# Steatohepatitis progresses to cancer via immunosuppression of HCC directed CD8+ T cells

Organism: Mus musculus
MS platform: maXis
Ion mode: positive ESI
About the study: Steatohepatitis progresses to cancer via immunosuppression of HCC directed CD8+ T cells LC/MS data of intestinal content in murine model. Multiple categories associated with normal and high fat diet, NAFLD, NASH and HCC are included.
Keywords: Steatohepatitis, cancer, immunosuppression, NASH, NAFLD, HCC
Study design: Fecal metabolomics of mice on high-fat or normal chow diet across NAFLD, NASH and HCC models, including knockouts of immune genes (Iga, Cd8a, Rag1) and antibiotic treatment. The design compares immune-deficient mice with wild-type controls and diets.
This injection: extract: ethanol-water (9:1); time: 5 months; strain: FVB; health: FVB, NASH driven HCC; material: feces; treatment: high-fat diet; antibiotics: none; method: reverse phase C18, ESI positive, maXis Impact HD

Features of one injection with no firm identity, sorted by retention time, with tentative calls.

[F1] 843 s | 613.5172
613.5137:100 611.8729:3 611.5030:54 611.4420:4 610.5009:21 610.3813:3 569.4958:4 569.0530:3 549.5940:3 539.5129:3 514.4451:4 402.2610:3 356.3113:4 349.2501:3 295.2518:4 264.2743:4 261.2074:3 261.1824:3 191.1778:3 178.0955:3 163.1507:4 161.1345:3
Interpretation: Best ion formula, uncertain: C40H69O4+. This scan alone may not settle the call.

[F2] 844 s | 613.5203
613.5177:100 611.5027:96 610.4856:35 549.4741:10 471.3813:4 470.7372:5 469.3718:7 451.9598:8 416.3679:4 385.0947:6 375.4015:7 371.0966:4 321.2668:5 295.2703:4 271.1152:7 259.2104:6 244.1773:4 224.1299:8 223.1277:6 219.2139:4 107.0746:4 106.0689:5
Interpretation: Best ion formula, uncertain: C40H69O4+. This scan alone may not settle the call.

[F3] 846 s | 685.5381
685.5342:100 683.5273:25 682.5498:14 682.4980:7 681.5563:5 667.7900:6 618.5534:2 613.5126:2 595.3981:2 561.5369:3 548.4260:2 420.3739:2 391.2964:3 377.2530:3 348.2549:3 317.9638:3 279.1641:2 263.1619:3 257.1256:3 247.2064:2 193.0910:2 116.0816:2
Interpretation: No annotation.

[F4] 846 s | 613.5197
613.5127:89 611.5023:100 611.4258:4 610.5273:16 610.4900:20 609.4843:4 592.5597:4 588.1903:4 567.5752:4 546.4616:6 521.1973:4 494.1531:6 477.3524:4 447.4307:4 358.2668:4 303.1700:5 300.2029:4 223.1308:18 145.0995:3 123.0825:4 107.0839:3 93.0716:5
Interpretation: Best ion formula, uncertain: C40H69O4+. This scan alone may not settle the call.

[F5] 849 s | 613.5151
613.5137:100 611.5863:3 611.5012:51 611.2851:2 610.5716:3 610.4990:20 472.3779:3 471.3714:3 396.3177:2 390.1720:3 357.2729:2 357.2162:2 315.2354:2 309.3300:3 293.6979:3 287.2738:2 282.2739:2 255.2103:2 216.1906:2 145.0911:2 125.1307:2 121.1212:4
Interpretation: Best ion formula, uncertain: C40H69O4+.

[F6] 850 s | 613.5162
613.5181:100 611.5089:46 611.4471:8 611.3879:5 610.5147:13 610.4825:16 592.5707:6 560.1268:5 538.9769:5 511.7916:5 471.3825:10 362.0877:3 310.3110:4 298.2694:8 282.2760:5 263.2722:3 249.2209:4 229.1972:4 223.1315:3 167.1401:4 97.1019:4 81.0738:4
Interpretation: Best ion formula, uncertain: C40H69O4+. This scan alone may not settle the call.

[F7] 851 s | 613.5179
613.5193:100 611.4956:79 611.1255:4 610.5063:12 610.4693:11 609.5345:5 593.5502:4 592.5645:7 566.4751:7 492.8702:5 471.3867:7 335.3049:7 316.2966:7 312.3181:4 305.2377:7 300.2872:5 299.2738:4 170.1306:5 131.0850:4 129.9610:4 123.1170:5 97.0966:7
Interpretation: Best ion formula, uncertain: C40H69O4+. This scan alone may not settle the call.

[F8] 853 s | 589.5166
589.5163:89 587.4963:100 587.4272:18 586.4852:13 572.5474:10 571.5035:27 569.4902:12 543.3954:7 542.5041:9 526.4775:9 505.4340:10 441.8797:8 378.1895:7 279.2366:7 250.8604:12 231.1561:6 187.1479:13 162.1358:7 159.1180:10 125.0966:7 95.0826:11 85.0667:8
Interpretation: Best ion formula, uncertain: C36H70NaO4+. Another ion of the same compound would help confirm this.

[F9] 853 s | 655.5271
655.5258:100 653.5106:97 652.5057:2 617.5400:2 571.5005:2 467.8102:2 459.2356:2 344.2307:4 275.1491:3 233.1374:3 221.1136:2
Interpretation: Best ion formula, uncertain: C40H72NaO5+. This scan alone may not settle the call.

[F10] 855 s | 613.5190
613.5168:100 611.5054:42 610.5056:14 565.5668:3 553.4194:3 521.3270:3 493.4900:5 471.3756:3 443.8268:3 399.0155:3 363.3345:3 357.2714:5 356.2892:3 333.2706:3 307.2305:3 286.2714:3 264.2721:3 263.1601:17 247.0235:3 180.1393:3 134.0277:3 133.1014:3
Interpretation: Best ion formula, uncertain: C40H69O4+. This scan alone may not settle the call.

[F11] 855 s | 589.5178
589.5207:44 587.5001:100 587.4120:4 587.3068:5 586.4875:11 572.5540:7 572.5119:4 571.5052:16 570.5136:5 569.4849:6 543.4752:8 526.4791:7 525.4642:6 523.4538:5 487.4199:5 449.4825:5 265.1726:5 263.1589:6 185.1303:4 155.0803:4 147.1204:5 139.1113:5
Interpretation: Best ion formula, uncertain: C36H70NaO4+. Another ion of the same compound would help confirm this.

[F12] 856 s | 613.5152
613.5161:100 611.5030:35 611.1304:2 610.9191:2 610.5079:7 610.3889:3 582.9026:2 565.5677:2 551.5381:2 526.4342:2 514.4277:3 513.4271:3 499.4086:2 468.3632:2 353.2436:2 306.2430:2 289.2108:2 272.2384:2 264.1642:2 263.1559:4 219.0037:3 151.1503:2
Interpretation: Best ion formula, uncertain: C40H69O4+. This scan alone may not settle the call.

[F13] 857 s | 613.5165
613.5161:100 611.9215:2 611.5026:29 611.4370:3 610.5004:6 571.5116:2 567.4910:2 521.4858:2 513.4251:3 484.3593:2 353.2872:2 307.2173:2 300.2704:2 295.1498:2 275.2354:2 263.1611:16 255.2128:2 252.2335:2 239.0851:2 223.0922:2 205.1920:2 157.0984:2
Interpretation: Best ion formula, uncertain: C40H69O4+. This scan alone may not settle the call.

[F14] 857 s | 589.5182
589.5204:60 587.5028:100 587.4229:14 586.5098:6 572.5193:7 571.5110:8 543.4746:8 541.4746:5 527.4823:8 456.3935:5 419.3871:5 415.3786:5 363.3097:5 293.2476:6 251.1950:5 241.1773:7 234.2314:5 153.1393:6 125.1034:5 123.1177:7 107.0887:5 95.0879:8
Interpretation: Best ion formula, uncertain: C38H69O4+.

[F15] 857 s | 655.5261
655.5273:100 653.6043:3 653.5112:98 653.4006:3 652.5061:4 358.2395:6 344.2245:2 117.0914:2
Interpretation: Best ion formula, uncertain: C40H72NaO5+. This scan alone may not settle the call.

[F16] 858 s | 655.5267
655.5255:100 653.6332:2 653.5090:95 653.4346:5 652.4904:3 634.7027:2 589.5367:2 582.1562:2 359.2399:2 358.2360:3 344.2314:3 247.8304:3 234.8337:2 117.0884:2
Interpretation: Best ion formula, uncertain: C40H72NaO5+. This scan alone may not settle the call.

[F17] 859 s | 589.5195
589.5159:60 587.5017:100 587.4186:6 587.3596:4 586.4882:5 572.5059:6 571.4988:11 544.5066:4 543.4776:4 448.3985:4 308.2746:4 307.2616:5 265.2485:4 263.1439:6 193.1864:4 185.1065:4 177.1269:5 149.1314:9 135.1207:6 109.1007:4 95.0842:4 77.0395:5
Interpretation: Best ion formula, uncertain: C38H69O4+. This scan alone may not settle the call.

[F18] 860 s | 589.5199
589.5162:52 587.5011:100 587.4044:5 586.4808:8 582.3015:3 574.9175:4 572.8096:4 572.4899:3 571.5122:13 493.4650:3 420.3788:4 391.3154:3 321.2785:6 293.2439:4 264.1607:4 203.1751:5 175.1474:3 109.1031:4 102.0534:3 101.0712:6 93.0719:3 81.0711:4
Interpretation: Best ion formula, uncertain: C38H69O4+. This scan alone may not settle the call.

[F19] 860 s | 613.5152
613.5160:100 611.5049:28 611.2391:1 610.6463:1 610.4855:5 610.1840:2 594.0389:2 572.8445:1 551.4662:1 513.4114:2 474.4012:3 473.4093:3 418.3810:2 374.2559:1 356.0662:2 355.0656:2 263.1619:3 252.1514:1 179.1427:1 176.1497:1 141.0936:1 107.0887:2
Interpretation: Best ion formula, uncertain: C40H69O4+. This scan alone may not settle the call.

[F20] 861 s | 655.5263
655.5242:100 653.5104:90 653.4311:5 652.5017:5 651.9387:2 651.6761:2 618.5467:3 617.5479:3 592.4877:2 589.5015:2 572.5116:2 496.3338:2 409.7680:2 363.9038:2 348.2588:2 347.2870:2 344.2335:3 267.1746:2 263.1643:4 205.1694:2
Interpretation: Best ion formula, uncertain: C40H72NaO5+. This scan alone may not settle the call.

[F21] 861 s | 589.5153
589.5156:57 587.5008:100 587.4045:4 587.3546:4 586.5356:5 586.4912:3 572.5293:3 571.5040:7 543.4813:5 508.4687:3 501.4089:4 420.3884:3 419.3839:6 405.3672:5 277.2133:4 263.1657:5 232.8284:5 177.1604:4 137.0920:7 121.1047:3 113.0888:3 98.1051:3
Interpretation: Best ion formula, uncertain: C38H69O4+.

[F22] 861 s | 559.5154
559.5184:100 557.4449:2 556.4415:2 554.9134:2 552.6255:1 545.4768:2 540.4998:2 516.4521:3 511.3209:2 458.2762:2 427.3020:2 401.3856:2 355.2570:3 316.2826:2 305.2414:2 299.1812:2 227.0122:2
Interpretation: Best ion formula, uncertain: C34H68N2NaO2+. Another ion of the same compound would help confirm this.
